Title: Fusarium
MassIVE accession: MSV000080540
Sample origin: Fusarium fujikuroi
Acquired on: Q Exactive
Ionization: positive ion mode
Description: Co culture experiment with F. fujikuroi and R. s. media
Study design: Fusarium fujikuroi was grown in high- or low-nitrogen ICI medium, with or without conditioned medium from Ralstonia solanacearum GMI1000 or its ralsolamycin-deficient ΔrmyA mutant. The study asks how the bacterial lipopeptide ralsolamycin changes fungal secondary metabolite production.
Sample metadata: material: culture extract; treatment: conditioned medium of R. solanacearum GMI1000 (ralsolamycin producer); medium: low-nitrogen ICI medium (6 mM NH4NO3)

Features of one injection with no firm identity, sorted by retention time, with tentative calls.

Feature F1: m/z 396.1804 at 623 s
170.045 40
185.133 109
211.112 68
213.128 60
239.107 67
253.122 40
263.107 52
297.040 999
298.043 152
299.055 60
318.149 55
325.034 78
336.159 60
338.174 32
Best ion formula, uncertain: C23H26NO5+. This ion alone may not settle the call. Much of the strong signal is not assigned to this ion.

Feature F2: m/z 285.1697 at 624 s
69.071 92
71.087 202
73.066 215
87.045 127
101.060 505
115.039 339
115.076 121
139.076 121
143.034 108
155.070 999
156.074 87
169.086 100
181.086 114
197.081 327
Best ion formula, uncertain: C15H25O5+. This scan alone may not settle the call.
Peak formulas, by exact mass: 69.071 C5H9+ | 71.087 C5H11+ | 73.066 C4H9O+ | 87.045 C4H7O2+ (C11H18O3 lost) | 101.060 C5H9O2+ (C10H16O3 lost) | 115.039 C5H7O3+ (C10H18O2 lost) | 115.076 C6H11O2+ (C9H14O3 lost) | 139.076 C8H11O2+ (C7H14O3 lost) | 143.034 C6H7O4+ (C9H18O lost) | 155.070 C8H11O3+ (C7H14O2 lost) | 169.086 C9H13O3+ (C6H12O2 lost) | 181.086 C10H13O3+ (C5H12O2 lost) | 197.081 C10H13O4+ (C5H12O lost)

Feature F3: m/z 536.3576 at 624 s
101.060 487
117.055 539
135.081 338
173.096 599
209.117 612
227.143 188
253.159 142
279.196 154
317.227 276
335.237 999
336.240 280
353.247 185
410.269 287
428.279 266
C30H50NO7+; most likely C30H49NO7 as [M+H]+. No structure assigned. Class: Steroids and steroid derivatives.
Peak formulas, by exact mass: 101.060 C5H9O2+ | 117.055 C5H9O3+ | 173.096 C12H13O+ | 209.117 C12H17O3+ | 227.143 C16H19O+ | 253.159 C18H21O+ | 279.196 C17H27O3+ | 410.269 C23H38O6+• | 428.279 C23H40O7+•

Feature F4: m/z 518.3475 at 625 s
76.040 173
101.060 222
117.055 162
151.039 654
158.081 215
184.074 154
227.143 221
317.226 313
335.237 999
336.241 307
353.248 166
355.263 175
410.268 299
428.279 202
Best ion formula, uncertain: C30H48NO6+. This ion alone may not settle the call.
Peak formulas, by exact mass: 76.040 C2H6NO2+ | 101.060 C5H9O2+ | 117.055 C5H9O3+ | 151.039 C8H7O3+ | 158.081 C7H12NO3+ | 184.074 C9H12O4+• | 227.143 C16H19O+ | 353.248 C24H33O2+ (C6H15NO4 lost) | 355.263 C24H35O2+ (C6H13NO4 lost) | 410.268 C23H38O6+• | 428.279 C26H38NO4+ (C4H10O2 lost)

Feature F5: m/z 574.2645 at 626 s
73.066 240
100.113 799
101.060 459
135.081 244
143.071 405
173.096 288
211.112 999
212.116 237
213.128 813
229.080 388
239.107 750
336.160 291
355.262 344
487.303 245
C30H40NO10+; most likely C30H39NO10 as [M+H]+. No structure assigned.
Peak formulas, by exact mass: 73.066 C4H9O+ | 100.113 C6H14N+ | 101.060 C5H9O2+ | 143.071 C7H11O3+ | 173.096 C12H13O+ | 211.112 C15H15O+ | 213.128 C15H17O+ | 239.107 C16H15O2+ | 336.160 C21H22NO3+ | 355.262 C24H35O2+

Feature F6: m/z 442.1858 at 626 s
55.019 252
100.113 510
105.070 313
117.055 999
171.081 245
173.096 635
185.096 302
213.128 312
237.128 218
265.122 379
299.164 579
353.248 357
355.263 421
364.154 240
C24H28NO7+; most likely C24H27NO7 as [M+H]+. No structure assigned.
Ranked candidates for C24H27NO7 [M+H]+: Platensimycin, CC12CC34C=CC(=O)C(C)(CCC(=O)Nc5c(O)ccc(C(=O)O)c5O)C3C(CC1C4)O2: 0.23 | Platencin A1, C=C1CC23C=CC(=O)C(C)(CCC(=O)Nc4c(O)ccc(C(=O)O)c4O)C2CC1CC3O: 0.06 | none of these: 0.71
Peak formulas, by exact mass: 55.019 C3H3O+ | 100.113 C6H14N+ | 105.070 C8H9+ | 117.055 C5H9O3+ | 171.081 C12H11O+ | 173.096 C12H13O+ | 185.096 C13H13O+ | 213.128 C15H17O+ | 237.128 C17H17O+ | 265.122 C18H17O2+ (C6H11NO5 lost) | 299.164 C19H23O3+ (C5H5NO4 lost) | 364.154 C22H22NO4+ (C2H6O3 lost)

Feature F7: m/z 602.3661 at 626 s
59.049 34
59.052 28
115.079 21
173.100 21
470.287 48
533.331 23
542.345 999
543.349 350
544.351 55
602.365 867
C32H53NNaO8+; most likely C32H53NO8 as [M+Na]+. No structure assigned. Class: Steroids and steroid derivatives. This ion alone may not settle the call.
Peak formulas, by exact mass: 542.345 C30H49NNaO6+ (C2H4O2 lost) | 602.365 C32H53NNaO8+ (precursor)

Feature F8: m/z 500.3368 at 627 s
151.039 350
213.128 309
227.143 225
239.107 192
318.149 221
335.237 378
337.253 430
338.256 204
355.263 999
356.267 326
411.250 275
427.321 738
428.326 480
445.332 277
Best ion formula, uncertain: C30H46NO5+.
Peak formulas, by exact mass: 151.039 C8H7O3+ | 213.128 C15H17O+ | 227.143 C16H19O+ | 239.107 C16H15O2+ | 318.149 C18H22O5+• | 335.237 C24H31O+ (C6H15NO4 lost) | 337.253 C24H33O+ (C6H13NO4 lost) | 355.263 C24H35O2+ (C6H11NO3 lost) | 427.321 C28H43O3+ (C2H3NO2 lost) | 445.332 C28H45O4+ (C2HNO lost)

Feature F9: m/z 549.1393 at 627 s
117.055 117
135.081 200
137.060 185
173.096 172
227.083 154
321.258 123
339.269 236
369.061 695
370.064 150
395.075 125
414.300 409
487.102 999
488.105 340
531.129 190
C29H25O11+; most likely C29H24O11 as [M+H]+. No structure assigned.
Peak formulas, by exact mass: 117.055 C5H9O3+ | 137.060 C8H9O2+ | 173.096 C12H13O+ | 369.061 C19H13O8+ (C10H12O3 lost) | 487.102 C27H19O9+ (C2H6O2 lost) | 531.129 C29H23O10+ (H2O lost)

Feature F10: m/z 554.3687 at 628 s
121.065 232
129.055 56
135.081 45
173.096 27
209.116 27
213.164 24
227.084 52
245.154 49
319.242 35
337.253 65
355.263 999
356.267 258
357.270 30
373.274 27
Best ion formula, uncertain: C30H52NO8+. This ion alone may not settle the call. Much of the strong signal is not assigned to this ion.

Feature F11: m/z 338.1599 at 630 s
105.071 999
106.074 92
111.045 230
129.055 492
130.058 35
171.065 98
C17H24NO6+; most likely C17H20O6 as [M+NH4]+. No structure assigned.
Peak formulas, by exact mass: 105.071 C8H9+ | 111.045 C6H7O2+ | 129.055 C6H9O3+ | 171.065 C8H11O4+ (C9H13NO2 lost)

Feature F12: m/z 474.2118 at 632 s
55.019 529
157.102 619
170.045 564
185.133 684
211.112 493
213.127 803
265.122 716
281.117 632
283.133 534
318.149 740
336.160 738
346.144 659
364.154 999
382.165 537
C25H32NO8+; most likely C25H31NO8 as [M+H]+. No structure assigned.
Ranked candidates for C25H31NO8 [M+H]+: CC=C(C=C(C)C=C(C)C=CC=C(C)C(=O)C12OC1C(O)(CCOC(C)=O)NC2=O)C(=O)OC (in silico): 0.10 | none of these: 0.90
Peak formulas, by exact mass: 55.019 C3H3O+ | 157.102 C12H13+ | 170.045 C7H8NO4+ | 185.133 C14H17+ | 211.112 C15H15O+ | 213.127 C15H17O+ | 265.122 C18H17O2+ | 281.117 C18H17O3+ (C7H15NO5 lost) | 283.133 C18H19O3+ (C7H13NO5 lost) | 318.149 C18H22O5+• | 336.160 C21H22NO3+ (C4H10O5 lost) | 346.144 C22H20NO3+ (C3H12O5 lost) | 364.154 C22H22NO4+ (C3H10O4 lost) | 382.165 C22H24NO5+ (C3H8O3 lost)

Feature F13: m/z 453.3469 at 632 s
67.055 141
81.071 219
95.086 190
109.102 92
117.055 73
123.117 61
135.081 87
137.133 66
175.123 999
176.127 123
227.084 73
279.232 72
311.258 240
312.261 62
Best ion formula, uncertain: C29H45N2O2+.
Peak formulas, by exact mass: 67.055 C5H7+ | 81.071 C6H9+ | 95.086 C7H11+ | 109.102 C8H13+ | 123.117 C9H15+ | 137.133 C10H17+ | 175.123 C11H15N2+ | 279.232 C18H31O2+ (C11H14N2 lost)

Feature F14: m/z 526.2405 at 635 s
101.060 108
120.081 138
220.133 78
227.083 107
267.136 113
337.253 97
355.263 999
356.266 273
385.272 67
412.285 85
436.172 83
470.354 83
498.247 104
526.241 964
Mass differences fit CO to 498.247. Fragments with one fitting formula: 120.081 C8H10N+, 101.060 C5H9O2+. No formula scored well. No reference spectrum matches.

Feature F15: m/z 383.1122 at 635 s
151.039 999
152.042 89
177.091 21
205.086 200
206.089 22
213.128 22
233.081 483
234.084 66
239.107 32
C21H19O7+; most likely C21H18O7 as [M+H]+. No structure assigned.
Ranked candidates: mitorubrin, CC=CC1=CC2=CC(=O)C(C)(OC(=O)c3c(C)cc(O)cc3O)C(=O)C2=CO1 as [M+H]+: 0.32 | Talaraculone F, Cc1cc(O)cc(O)c1C(=O)OC1C2=COC(C=CCO)=CC2=CC(=O)C1(C)O as [M+H-H2O]+: 0.06 | Purpurquinone C, CC=CC1=CC2=CC(=O)C(C)(OC(=O)c3c(C)cc(O)cc3O)C(=O)C2(O)CO1 as [M+H-H2O]+: 0.05 | none of these: 0.57
Peak formulas, by exact mass: 151.039 C8H7O3+ | 205.086 C12H13O3+ (C9H6O4 lost) | 233.081 C13H13O4+ (C8H6O3 lost)

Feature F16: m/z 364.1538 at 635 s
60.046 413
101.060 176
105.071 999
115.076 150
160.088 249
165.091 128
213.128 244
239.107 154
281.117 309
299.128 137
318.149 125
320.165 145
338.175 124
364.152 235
Best ion formula, uncertain: C22H22NO4+.
Peak formulas, by exact mass: 60.046 C2H6NO+ | 101.060 C5H9O2+ | 105.071 C8H9+ | 115.076 C6H11O2+ | 160.088 C11H12O+• | 165.091 C10H13O2+ (C12H9NO2 lost) | 213.128 C15H17O+ (C7H5NO3 lost) | 239.107 C16H15O2+ (C6H7NO2 lost) | 281.117 C18H17O3+ (C4H5NO lost) | 299.128 C18H19O4+ (C4H3N lost) | 318.149 C21H20NO2+ (CH2O2 lost) | 320.165 C21H22NO2+ (CO2 lost) | 364.152 C22H22NO4+ (precursor)

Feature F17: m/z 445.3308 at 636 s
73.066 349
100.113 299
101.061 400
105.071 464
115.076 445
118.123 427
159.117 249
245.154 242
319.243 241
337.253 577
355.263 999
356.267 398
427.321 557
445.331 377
Best ion formula, uncertain: C28H45O4+. Class: Steroids and steroid derivatives.
Ranked candidates for C28H48O6 [M+H-2H2O]+: CCC(O)COC(=O)CCC(C)C1CCC2C3C(O)CC4CC(O)CCC4(C)C3CC(O)C12C: 0.07 | CC(O)C(C)OC(=O)CCC(C)C1CCC2C3C(O)CC4CC(O)CCC4(C)C3CC(O)C12C: 0.07 | CCC(CO)OC(=O)CCC(C)C1CCC2C3C(O)CC4CC(O)CCC4(C)C3CC(O)C12C: 0.05 | none of these: 0.81
Peak formulas, by exact mass: 73.066 C4H9O+ | 101.061 C5H9O2+ | 105.071 C8H9+ | 115.076 C6H11O2+ | 159.117 C12H15+ | 245.154 C16H21O2+ | 355.263 C24H35O2+ (C4H10O2 lost) | 427.321 C28H43O3+ (H2O lost) | 445.331 C28H45O4+ (precursor)

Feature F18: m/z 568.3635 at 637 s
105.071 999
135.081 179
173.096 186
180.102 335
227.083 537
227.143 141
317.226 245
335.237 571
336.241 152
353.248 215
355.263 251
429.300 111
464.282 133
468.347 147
Fragments with one fitting formula: 105.071 C8H9+. No formula scored well. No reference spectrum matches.

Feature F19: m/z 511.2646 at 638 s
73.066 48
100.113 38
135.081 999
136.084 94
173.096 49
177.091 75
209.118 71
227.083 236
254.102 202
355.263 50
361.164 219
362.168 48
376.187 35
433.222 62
Ranked ion formulas (unconfirmed): C25H39N2O9+ (98% of fragment height). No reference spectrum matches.

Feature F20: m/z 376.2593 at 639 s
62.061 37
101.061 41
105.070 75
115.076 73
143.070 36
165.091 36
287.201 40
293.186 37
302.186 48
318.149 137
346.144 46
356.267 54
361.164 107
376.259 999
C21H34N3O3+; most likely C21H33N3O3 as [M+H]+. No structure assigned. This scan alone may not settle the call.
Ranked candidates for C21H33N3O3 [M+H]+: CC(C)(C)C(=O)Nc1cc(NC(=O)C(C)(C)C)cc(NC(=O)C(C)(C)C)c1: 0.14 | none of these: 0.86
Peak formulas, by exact mass: 62.061 C2H8NO+ | 101.061 C5H9O2+ | 105.070 C8H9+ | 115.076 C6H11O2+ | 143.070 C7H11O3+ | 165.091 C10H13O2+ | 287.201 C19H27O2+ (C2H7N3O lost) | 293.186 C16H25N2O3+ (C5H9N lost) | 302.186 C17H24N3O2+ (C4H10O lost) | 376.259 C21H34N3O3+ (precursor)

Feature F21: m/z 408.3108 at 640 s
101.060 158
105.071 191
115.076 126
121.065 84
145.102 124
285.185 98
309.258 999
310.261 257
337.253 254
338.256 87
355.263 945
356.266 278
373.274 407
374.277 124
[M+NH4]+ of C24H38O4; best candidate, uncertain: 12-Ketolithocholic acid, CC(CCC(=O)O)C1CCC2C3CCC4CC(O)CCC4(C)C3CC(=O)C12C. Class: Steroids and steroid derivatives.
Ranked candidates for C24H38O4 [M+NH4]+: 12-Ketolithocholic acid, CC(CCC(=O)O)C1CCC2C3CCC4CC(O)CCC4(C)C3CC(=O)C12C: 0.55 | 7beta-Hydroxy-12-oxo-5beta-cholan-24-oic Acid, CC(CCC(=O)O)C1CCC2C3C(O)CC4CCCCC4(C)C3CC(=O)C12C: 0.07 | 3a,7k-chenodeoxy-cholic-acid, CC(CCC(=O)O)C1CCC2C3C(=O)CC4CC(O)CCC4(C)C3CCC12C: 0.06 | none of these: 0.32
Peak formulas, by exact mass: 101.060 C5H9O2+ | 105.071 C8H9+ | 115.076 C6H11O2+ | 145.102 C11H13+ | 309.258 C23H33+ (CH9NO4 lost) | 337.253 C24H33O+ (H9NO3 lost) | 355.263 C24H35O2+ (2 H2O + NH3 lost) | 373.274 C24H37O3+ (H2O + NH3 lost)

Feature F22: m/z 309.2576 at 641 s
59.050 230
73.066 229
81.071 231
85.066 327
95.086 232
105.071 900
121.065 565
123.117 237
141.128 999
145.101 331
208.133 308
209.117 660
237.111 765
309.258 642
Fragments with one fitting formula: 145.101 C11H13+, 123.117 C9H15+, 105.071 C8H9+, 95.086 C7H11+, 85.066 C5H9O+, 81.071 C6H9+, 73.066 C4H9O+. No formula scored well. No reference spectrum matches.

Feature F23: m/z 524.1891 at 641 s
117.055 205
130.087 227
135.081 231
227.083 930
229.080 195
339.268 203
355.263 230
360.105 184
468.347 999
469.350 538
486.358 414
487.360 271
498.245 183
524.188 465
Best ion formula, uncertain: C26H31NNaO9+. This ion alone may not settle the call. Much of the strong signal is not assigned to this ion.

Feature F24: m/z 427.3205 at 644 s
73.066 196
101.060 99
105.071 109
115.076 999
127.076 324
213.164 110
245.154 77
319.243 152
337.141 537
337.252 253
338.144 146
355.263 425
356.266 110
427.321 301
Ion formula C28H43O3+; adduct and structure open. Class: Steroids and steroid derivatives. This scan alone may not settle the call.
Peak formulas, by exact mass: 73.066 C4H9O+ | 101.060 C5H9O2+ | 105.071 C8H9+ | 115.076 C6H11O2+ | 127.076 C7H11O2+ | 213.164 C16H21+ | 245.154 C16H21O2+ (C12H22O lost) | 337.252 C24H33O+ (C4H10O2 lost) | 355.263 C24H35O2+ (C4H8O lost) | 427.321 C28H43O3+ (precursor)

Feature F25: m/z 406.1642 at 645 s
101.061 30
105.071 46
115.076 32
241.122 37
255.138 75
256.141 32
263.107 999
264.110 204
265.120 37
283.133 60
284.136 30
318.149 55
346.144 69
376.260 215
Ranked ion formulas (unconfirmed): C16H28N3O7S+ (88% of fragment height). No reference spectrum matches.

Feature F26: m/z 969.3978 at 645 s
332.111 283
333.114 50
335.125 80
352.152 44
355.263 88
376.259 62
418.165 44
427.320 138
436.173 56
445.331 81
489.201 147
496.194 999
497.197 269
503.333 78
Best ion formula, uncertain: C50H62N2NaO16+.
Peak formulas, by exact mass: 332.111 C15H19NNaO6+ | 352.152 C19H23NNaO4+

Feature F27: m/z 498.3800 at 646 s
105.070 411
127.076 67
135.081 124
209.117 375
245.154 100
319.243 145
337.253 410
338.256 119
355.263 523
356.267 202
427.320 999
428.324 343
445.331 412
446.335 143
Likely CCC(O)COC(=O)CCC(C)C1CCC2C3C(O)CC4CC(O)CCC4(C)C3CC(O)C12C or a close isomer (C28H48O6, [M+NH4]+). Class: Steroids and steroid derivatives.
Ranked candidates for C28H48O6 [M+NH4]+: CCC(O)COC(=O)CCC(C)C1CCC2C3C(O)CC4CC(O)CCC4(C)C3CC(O)C12C: 0.10 | CC(O)C(C)OC(=O)CCC(C)C1CCC2C3C(O)CC4CC(O)CCC4(C)C3CC(O)C12C: 0.07 | CCC(CO)OC(=O)CCC(C)C1CCC2C3C(O)CC4CC(O)CCC4(C)C3CC(O)C12C: 0.05 | none of these: 0.78
Peak formulas, by exact mass: 105.070 C8H9+ | 127.076 C7H11O2+ | 209.117 C12H17O3+ | 245.154 C16H21O2+ | 427.320 C28H43O3+ (H9NO3 lost) | 445.331 C28H45O4+ (2 H2O + NH3 lost)

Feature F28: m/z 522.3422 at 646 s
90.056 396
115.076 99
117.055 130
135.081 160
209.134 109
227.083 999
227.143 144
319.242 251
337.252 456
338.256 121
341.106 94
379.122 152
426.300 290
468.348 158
C29H48NO7+; most likely C29H47NO7 as [M+H]+. No structure assigned.

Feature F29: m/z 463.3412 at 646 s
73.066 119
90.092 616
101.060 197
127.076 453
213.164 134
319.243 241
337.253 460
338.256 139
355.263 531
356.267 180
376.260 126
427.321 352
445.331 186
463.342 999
Mass differences fit H2O to 445.331, 2 H2O to 427.321. Fragments with one fitting formula: 127.076 C7H11O2+, 101.060 C5H9O2+, 90.092 C4H12NO+, 73.066 C4H9O+. No formula scored well. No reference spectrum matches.
